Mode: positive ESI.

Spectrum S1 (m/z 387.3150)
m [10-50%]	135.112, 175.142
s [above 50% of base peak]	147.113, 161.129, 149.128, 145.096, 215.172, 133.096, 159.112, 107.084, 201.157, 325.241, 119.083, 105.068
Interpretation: Not annotated. Retention time: 482 s.

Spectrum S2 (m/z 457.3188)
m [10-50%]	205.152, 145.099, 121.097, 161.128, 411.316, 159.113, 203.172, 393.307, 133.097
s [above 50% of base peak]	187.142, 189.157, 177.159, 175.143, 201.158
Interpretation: Neutral losses: CH2O2 to 411.316. Retention time: 491 s.

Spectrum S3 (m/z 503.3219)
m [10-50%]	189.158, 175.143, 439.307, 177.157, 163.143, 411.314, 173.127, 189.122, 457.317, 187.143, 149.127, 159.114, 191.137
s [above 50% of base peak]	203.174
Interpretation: Neutral losses: CH2O2 to 457.317, CH2O2 + H2O to 439.307. Small ions: 149.127 C6H17N2O2+. Formula candidates: C27H43N4O5+, score 0.24. Retention time: 492 s.

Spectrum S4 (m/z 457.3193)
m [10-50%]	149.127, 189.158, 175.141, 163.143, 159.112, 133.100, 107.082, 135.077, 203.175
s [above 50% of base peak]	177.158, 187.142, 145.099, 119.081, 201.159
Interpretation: Small ions: 149.127 C6H17N2O2+. Retention time: 497 s.

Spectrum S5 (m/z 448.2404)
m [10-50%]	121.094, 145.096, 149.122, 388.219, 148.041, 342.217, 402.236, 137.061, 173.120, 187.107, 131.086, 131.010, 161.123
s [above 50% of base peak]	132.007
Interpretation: Neutral losses: CH2O2 to 402.236, C2H4O2 to 388.219. Small ions: 145.096 C6H13N2O2+. Retention time: 499 s.

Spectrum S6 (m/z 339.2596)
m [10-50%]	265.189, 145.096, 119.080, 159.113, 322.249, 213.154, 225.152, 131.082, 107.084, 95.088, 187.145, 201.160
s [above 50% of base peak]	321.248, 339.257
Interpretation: Neutral losses: H2O to 321.248. Small ions: 119.080 C4H11N2O2+. Retention time: 504 s.

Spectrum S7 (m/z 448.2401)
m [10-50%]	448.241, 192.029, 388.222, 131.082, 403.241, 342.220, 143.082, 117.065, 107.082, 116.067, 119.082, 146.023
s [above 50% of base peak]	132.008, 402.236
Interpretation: Neutral losses: CH2O2 to 402.236, C2H4O2 to 388.222. Retention time: 507 s.

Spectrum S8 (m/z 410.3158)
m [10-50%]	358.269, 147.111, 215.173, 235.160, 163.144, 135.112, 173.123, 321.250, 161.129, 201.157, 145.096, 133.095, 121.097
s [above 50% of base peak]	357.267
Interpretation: Small ions: 147.111 C6H15N2O2+, 145.096 C6H13N2O2+. Retention time: 516 s.

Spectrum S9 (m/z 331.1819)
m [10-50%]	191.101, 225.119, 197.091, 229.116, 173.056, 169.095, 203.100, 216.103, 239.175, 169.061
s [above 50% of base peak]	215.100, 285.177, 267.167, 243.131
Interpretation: Neutral losses: CH2O2 to 285.177, CH2O2 + H2O to 267.167. Retention time: 518 s.

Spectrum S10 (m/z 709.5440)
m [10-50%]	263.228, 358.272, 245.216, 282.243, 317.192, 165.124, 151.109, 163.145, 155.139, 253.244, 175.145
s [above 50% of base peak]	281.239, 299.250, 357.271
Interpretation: No annotation. Retention time: 524 s.

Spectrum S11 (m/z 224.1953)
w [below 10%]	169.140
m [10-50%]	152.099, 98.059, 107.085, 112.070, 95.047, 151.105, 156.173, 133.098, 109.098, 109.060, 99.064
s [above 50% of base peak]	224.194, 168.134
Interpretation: Neutral losses: C4H8 to 168.134. Small ions: 156.173 C10H22N+. Retention time: 531 s.

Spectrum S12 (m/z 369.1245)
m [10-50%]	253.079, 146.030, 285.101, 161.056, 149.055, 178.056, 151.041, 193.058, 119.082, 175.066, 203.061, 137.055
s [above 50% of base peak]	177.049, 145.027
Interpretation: Not annotated. Retention time: 532 s.

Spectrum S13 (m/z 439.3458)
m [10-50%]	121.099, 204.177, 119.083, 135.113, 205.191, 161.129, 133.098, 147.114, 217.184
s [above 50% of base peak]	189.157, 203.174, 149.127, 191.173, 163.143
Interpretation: Unknown. Retention time: 543 s.

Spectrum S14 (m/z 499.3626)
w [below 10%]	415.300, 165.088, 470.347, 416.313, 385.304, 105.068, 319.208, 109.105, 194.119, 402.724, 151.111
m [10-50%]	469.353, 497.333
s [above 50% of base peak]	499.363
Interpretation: Neutral losses: CH2O to 469.353. Retention time: 557 s.

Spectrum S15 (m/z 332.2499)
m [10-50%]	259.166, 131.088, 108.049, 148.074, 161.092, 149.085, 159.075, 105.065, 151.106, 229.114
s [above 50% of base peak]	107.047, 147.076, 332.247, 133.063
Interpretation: Small ions: 151.106 C5H15N2O3+. Retention time: 557 s.

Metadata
Sample origin: Homo sapiens
Instrument: maXis
Study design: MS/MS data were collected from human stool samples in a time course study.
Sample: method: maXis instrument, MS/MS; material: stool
Study: Human Stool Study from Human Stool
Tags: Human, Time Course, Stool
